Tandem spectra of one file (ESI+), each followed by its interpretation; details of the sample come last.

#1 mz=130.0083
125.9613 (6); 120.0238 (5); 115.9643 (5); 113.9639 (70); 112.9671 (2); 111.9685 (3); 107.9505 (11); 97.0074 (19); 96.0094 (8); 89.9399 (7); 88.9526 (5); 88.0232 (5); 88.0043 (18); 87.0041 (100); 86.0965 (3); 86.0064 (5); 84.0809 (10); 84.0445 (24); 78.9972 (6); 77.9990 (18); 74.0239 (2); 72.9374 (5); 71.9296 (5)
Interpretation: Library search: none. Formula: undetermined. Elutes at 8.7 min.

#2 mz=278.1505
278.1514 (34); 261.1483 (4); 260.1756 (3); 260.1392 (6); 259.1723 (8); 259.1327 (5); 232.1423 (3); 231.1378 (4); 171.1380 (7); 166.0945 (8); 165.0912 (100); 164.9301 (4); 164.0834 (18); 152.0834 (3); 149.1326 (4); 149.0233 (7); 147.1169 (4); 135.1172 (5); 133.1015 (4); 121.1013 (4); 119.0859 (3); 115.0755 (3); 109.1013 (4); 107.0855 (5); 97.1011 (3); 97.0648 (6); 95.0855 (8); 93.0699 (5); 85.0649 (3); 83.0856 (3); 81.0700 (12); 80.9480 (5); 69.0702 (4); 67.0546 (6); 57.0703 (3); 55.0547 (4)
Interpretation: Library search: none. Ranked ion formulas (unconfirmed): C14H20N3O3+ (score 0.74, explains 79%). The first would be C14H19N3O3 as [M+H]+. If C14H20N3O3+: fragments: 260.1392 C14H18N3O2+, 165.0912 C10H13O2+, 149.1326 C11H17+, 149.0233 C8H5O3+, 147.1169 C11H15+, 135.1172 C10H15+, 133.1015 C10H13+, 121.1013 C9H13+, 109.1013 C8H13+, 107.0855 C8H11+, 97.0648 C6H9O+, 95.0855 C7H11+, 93.0699 C7H9+, 81.0700 C6H9+, 69.0702 C5H9+, 67.0546 C5H7+. Elutes at 4.1 min.

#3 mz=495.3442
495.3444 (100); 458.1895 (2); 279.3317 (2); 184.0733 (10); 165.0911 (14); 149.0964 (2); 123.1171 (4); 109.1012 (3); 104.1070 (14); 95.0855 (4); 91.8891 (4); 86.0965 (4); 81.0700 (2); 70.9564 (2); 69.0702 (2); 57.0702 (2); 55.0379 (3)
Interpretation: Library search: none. Formula: undetermined. Small ions: 149.0964 C10H13O+, 123.1171 C9H15+, 109.1012 C8H13+, 104.1070 C5H14NO+, 95.0855 C7H11+, 86.0965 C5H12N+, 81.0700 C6H9+, 69.0702 C5H9+, 57.0702 C4H9+. Elutes at 5.4 min.

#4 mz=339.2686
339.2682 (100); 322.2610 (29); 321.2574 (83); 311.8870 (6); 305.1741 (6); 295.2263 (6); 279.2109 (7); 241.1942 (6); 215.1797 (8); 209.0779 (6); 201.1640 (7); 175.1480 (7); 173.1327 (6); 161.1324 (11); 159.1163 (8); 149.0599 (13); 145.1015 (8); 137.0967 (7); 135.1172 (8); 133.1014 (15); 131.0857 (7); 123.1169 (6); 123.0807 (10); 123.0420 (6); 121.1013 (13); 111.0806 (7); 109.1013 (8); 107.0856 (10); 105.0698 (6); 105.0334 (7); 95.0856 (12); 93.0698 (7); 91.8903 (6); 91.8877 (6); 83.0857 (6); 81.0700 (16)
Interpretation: Best ion formula, uncertain: C24H35O+. Elutes at 4.3 min.
Fragment ions: 81.0700 C6H9+; 83.0857 C6H11+; 93.0698 C7H9+; 95.0856 C7H11+; 105.0334 C7H5O+; 105.0698 C8H9+; 107.0856 C8H11+; 109.1013 C8H13+; 111.0806 C7H11O+; 121.1013 C9H13+; 123.0807 C8H11O+; 123.1169 C9H15+; 131.0857 C10H11+; 133.1014 C10H13+; 135.1172 C10H15+; 137.0967 C9H13O+; 145.1015 C11H13+; 159.1163 C12H15+; 161.1324 C12H17+; 173.1327 C13H17+; 175.1480 C13H19+; 201.1640 C15H21+; 215.1797 C16H23+; 279.2109 C21H27+ loss of C3H8O; 321.2574 C24H33+ loss of H2O; 339.2682 C24H35O+ precursor

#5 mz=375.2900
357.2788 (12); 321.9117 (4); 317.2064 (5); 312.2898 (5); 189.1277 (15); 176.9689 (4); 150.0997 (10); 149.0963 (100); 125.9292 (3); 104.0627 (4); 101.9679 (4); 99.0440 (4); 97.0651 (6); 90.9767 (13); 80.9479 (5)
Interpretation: Ion C24H39O3+, likely [M+H]+ of C24H38O3; structure open. Elutes at 5.3 min.
Fragment ions: 97.0651 C6H9O+; 149.0963 C10H13O+; 189.1277 C13H17O+; 357.2788 C24H37O2+ loss of H2O

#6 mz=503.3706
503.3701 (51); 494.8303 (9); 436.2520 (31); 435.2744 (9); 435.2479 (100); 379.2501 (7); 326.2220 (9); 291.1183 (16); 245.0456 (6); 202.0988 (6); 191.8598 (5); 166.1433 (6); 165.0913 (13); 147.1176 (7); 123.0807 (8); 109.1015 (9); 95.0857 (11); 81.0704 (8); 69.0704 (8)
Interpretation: Best ion formula, uncertain: C29H52NaO5+. This spectrum alone may not be enough to confirm it. Some main peaks are unassigned, so the spectrum may be mixed. Elutes at 4.5 min.
